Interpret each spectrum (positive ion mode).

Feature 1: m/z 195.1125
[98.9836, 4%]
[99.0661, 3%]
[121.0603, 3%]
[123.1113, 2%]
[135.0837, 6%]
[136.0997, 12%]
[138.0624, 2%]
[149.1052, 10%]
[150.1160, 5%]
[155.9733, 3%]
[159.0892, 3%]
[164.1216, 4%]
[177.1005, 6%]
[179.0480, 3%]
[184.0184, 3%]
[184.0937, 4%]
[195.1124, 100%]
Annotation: C10H15N2O2+; most likely C10H14N2O2 as [M+H]+. No structure assigned. Observed at 2.2 min.

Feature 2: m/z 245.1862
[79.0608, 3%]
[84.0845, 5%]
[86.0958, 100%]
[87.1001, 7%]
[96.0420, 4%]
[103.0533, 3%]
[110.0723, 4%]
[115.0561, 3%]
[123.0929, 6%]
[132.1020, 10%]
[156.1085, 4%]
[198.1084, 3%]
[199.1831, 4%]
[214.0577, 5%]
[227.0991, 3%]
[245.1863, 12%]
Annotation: C12H25N2O3+; most likely C12H24N2O3 as [M+H]+. No structure assigned. Class: Carboxylic acids and derivatives. A better scan would help confirm this. Estimated probability 0.84. Observed at 2.2 min.
Assigned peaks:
245.1863 precursor
132.1020 C6H14NO2+
86.0958 C5H12N+
Chance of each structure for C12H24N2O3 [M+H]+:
Leucylleucine, CC(C)CC(N)C(=O)NC(CC(C)C)C(=O)O (24%)
H-Leu-Ile-OH, CCC(C)C(NC(=O)C(N)CC(C)C)C(=O)O (15%)
2-[[(2S)-2-amino-4-methylpentanoyl]amino]hexanoic acid, CCCCC(NC(=O)C(N)CC(C)C)C(=O)O (7%)
H-Ile-Leu-OH, CCC(C)C(N)C(=O)NC(CC(C)C)C(=O)O (5%)
something else (49%)

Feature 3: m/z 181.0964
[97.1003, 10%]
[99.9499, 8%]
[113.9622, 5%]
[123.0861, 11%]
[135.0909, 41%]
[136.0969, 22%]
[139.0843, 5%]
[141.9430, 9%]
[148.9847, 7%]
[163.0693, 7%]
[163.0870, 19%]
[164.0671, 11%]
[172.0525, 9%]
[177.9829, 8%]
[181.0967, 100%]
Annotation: Ion formula C9H13N2O2+; adduct and structure open. Observed at 2.2 min.

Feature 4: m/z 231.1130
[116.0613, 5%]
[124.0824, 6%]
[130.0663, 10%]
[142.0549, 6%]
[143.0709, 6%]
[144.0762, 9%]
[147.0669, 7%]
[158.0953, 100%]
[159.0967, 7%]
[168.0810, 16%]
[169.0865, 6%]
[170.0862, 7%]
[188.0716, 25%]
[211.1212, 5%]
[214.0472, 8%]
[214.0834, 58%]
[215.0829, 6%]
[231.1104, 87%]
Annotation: Tentatively Tetrahydroharman-3-carboxylic acid, CC1NC(C(=O)O)Cc2c1[nH]c1ccccc21 (C13H14N2O2, [M+H]+). Class: Harmala alkaloids. A better scan would help confirm this. Estimated probability 0.70. Observed at 2.2 min.
Assigned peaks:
231.1104 precursor
168.0810 C12H10N+ loss of CH5NO2
158.0953 C11H12N+ loss of C2H3NO2
Chance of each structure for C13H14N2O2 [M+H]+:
Tetrahydroharman-3-carboxylic acid, CC1NC(C(=O)O)Cc2c1[nH]c1ccccc21 (70%)
something else (30%)

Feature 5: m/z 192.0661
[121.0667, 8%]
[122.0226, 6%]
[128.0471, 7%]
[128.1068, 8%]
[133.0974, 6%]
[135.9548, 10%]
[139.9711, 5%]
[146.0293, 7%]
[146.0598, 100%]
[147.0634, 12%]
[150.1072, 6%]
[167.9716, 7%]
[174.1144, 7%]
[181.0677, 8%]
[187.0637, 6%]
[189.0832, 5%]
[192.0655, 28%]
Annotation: Tentatively 5-hydroxyindole-3-acetic acid, O=C(O)Cc1c[nH]c2ccc(O)cc12 (C10H9NO3, [M+H]+). Class: Indoles and derivatives. A better scan would help confirm this. Estimated probability 0.52. Observed at 2.3 min.
Assigned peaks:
192.0655 precursor
146.0598 C9H8NO+ loss of CH2O2
122.0226 C6H4NO2+ loss of C4H6O
Chance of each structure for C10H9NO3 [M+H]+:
5-hydroxyindole-3-acetic acid, O=C(O)Cc1c[nH]c2ccc(O)cc12 (52%)
(2-oxo-2,3-dihydro-1H-indol-3-yl)acetic acid, O=C(O)CC1C(O)=Nc2ccccc21 (6%)
something else (42%)

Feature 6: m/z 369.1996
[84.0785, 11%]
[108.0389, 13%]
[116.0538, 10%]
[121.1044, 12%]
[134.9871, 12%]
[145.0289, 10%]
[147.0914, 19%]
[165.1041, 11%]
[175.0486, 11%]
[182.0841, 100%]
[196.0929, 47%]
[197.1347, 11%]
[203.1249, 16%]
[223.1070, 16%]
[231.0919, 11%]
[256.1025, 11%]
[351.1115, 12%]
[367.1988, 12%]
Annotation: Tentative composition C16H30N2NaO6+. Another ion of the same compound would help confirm this. Estimated probability 0.72. Observed at 2.3 min.
Assigned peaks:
196.0929 C8H15NNaO3+
182.0841 C12H10N2+•
175.0486 C9H7N2O2+
147.0914 C9H11N2+
145.0289 C9H5O2+

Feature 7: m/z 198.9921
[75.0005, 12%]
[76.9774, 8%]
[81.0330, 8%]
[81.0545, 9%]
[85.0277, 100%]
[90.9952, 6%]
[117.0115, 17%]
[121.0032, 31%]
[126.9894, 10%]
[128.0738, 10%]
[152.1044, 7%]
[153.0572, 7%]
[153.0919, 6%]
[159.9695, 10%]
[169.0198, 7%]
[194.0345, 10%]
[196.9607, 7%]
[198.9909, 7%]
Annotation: Tentative composition C6H9Cl2O3+. A better scan would help confirm this. Estimated probability 0.73. Observed at 2.3 min.
Assigned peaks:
198.9909 precursor
90.9952 C3H4ClO+
85.0277 C4H5O2+
81.0330 C5H5O+
76.9774 C2H2ClO+
75.0005 C3H4Cl+
Chance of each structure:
3-hydroxy-3-methylpentanedioyl dichloride, CC(O)(CC(=O)Cl)CC(=O)Cl as [M+H]+ (6%)
5-chloro-6-(chloromethyl)oxane-2,3,4-triol, OC1OC(CCl)C(Cl)C(O)C1O as [M+H-H2O]+ (4%)
2,5-dichloro-7-oxabicyclo[4.1.0]heptane-3,4-diol, OC1C(O)C(Cl)C2OC2C1Cl as [M+H]+ (4%)
something else (86%)

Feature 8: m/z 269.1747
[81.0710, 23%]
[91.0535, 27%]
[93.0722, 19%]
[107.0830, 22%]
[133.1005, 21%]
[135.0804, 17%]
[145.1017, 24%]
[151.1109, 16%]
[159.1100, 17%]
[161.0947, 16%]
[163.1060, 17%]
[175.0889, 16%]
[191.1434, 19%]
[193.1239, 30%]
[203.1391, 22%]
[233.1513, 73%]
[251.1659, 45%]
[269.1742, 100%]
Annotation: Low-mass fragments fit 133.1005 C10H13+, 91.0535 C7H7+. Observed at 2.3 min.

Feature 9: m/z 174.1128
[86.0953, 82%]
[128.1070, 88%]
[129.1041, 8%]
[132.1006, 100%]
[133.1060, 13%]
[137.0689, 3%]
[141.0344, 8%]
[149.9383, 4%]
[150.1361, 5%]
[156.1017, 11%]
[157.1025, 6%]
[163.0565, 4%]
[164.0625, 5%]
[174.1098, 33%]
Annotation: C8H16NO3+; most likely C8H15NO3 as [M+H]+. No structure assigned. Class: Carboxylic acids and derivatives. A better scan would help confirm this. Estimated probability 0.83. Observed at 2.4 min.
Assigned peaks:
174.1098 precursor
156.1017 C8H14NO2+ loss of H2O
132.1006 C6H14NO2+ loss of C2H2O
128.1070 C7H14NO+ loss of CH2O2
86.0953 C5H12N+ loss of C3H4O3
Chance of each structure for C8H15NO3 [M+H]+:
N-acetyl-l-leucine, CC(=O)NC(CC(C)C)C(=O)O (17%)
N-Acetyl-allo-isoleucine, CCC(C)C(NC(C)=O)C(=O)O (4%)
something else (79%)

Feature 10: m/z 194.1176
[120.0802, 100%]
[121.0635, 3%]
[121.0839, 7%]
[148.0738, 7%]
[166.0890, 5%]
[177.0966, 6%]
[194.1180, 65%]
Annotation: C11H16NO2+; most likely C11H15NO2 as [M+H]+. No structure assigned. A better scan would help confirm this. Estimated probability 0.91. Observed at 2.4 min.
Assigned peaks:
194.1180 precursor
120.0802 C8H10N+ loss of C3H6O2
Chance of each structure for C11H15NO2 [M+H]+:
Ethyl L-phenylalanate, CCOC(=O)C(N)Cc1ccccc1 (35%)
something else (65%)

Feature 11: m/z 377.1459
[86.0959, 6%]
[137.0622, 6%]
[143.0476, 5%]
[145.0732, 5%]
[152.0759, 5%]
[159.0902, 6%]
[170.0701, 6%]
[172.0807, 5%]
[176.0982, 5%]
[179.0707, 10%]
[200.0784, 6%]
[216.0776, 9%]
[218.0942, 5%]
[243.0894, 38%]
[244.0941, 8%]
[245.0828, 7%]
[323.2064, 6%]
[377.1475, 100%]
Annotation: Tentatively Riboflavin, Cc1cc2nc3c(=O)[nH]c(=O)nc-3n(CC(O)C(O)C(O)CO)c2cc1C (C17H20N4O6, [M+H]+). Class: Pteridines and derivatives. Estimated probability 0.58. Observed at 2.4 min.
Assigned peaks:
377.1475 precursor
245.0828 C15H9N4+
243.0894 C14H13NO3+•
218.0942 C16H12N+
200.0784 C8H12N2O4+•
179.0707 C10H11O3+
170.0701 C10H8N3+
159.0902 C10H11N2+
86.0959 C5H12N+
Chance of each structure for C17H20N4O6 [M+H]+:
Riboflavin, Cc1cc2nc3c(=O)[nH]c(=O)nc-3n(CC(O)C(O)C(O)CO)c2cc1C (58%)
Cc1ccc2c(nc3c(=O)[nH]c(=O)nc-3n2CC(O)C(O)C(O)CO)c1C (7%)
something else (35%)

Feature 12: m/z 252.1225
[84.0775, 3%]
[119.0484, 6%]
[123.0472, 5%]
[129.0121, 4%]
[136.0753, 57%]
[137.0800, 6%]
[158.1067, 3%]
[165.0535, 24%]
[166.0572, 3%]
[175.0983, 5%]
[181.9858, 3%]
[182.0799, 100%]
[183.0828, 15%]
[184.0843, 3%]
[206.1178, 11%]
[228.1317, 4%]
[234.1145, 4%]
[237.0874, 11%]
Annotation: Tentatively Tyr-C4:0, CCCC(=O)NC(Cc1ccc(O)cc1)C(=O)O (C13H17NO4, [M+H]+). Class: Carboxylic acids and derivatives. Estimated probability 0.55. Observed at 2.4 min.
Assigned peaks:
206.1178 C12H16NO2+ loss of CH2O2
182.0799 C9H12NO3+ loss of C4H6O
165.0535 C9H9O3+ loss of C4H9NO
136.0753 C8H10NO+
119.0484 C8H7O+
Chance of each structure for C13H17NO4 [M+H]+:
Tyr-C4:0, CCCC(=O)NC(Cc1ccc(O)cc1)C(=O)O (55%)
CC(C)C(=O)NC(Cc1ccc(O)cc1)C(=O)O (6%)
something else (39%)

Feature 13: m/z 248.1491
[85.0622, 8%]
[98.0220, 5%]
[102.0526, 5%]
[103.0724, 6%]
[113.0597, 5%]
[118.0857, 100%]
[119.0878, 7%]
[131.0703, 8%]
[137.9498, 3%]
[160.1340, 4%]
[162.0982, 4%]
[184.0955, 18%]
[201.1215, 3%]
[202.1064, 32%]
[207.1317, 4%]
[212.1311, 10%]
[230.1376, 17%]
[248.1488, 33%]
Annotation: C11H22NO5+; most likely C11H21NO5 as [M+H]+. No structure assigned. A better scan would help confirm this. Estimated probability 0.73. Observed at 2.5 min.
Assigned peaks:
248.1488 precursor
230.1376 C11H20NO4+ loss of H2O
202.1064 C9H16NO4+ loss of C2H6O
184.0955 C9H14NO3+ loss of C2H8O2
131.0703 C6H11O3+
118.0857 C5H12NO2+
113.0597 C6H9O2+

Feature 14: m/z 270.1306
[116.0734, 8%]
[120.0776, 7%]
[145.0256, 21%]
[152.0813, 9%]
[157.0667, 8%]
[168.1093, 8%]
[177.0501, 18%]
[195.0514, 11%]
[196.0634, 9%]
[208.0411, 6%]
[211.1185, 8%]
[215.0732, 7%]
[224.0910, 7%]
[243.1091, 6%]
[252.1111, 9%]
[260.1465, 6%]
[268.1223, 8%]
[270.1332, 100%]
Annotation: Unknown. Observed at 2.5 min.

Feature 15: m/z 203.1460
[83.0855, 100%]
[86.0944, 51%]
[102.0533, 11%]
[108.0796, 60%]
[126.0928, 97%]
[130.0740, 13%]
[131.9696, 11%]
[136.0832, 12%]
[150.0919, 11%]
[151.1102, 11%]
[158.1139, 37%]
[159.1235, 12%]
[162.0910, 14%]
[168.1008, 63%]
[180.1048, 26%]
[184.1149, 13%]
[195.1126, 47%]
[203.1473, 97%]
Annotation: Low-mass fragments fit 83.0855 C6H11+. Observed at 2.5 min.

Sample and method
Species: Homo sapiens
Instrument: maXis
Study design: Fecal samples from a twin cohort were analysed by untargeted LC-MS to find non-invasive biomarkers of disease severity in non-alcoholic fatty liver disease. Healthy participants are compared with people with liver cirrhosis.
Run details: extract: methanol-water (1:1); method: reverse phase C18, ESI positive, maXis II; clinical group: healthy; material: feces
Data set: twin study
Tags: fecal, NAFLD, twins
